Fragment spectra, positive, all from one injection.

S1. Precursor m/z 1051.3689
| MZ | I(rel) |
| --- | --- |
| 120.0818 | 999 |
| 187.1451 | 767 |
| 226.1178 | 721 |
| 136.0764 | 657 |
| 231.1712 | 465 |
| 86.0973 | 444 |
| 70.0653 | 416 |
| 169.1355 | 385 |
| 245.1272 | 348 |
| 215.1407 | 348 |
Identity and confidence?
Small ions: 136.0764 C8H10NO+, 70.0653 C4H8N+. Commonly read as 136.0764 (tyrosine immonium), 70.0653 (proline immonium), though other structures fit. Retention 306 s.

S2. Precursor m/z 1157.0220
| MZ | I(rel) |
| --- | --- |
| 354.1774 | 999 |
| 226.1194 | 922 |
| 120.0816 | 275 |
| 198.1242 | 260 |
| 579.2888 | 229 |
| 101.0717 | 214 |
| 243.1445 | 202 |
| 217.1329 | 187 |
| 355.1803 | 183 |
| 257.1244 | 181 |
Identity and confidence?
Small ions: 120.0816 C8H10N+, 101.0717 C4H9N2O+. Commonly read as 120.0816 (phenylalanine immonium), though other structures fit. Retention 307 s.

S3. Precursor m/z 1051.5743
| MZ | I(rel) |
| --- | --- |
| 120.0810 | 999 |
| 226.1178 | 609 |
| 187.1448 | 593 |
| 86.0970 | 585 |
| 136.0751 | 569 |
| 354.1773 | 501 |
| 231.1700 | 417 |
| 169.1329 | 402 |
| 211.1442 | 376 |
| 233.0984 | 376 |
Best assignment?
Small ions: 120.0810 C8H10N+, 86.0970 C5H12N+. Commonly read as 120.0810 (phenylalanine immonium), 86.0970 (leucine or isoleucine immonium), though other structures fit. Retention 307 s.

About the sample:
Source given for the study: food metagenome
Mass spectrometer: maXis
Preparation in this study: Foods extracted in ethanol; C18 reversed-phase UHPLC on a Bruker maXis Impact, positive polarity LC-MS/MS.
Sample: method: C18 RP-UHPLC, positive mode, maXis Impact; dose: 10x dilution; material: food; extract: ethanol
Dataset: FOOD Project - Plate 1
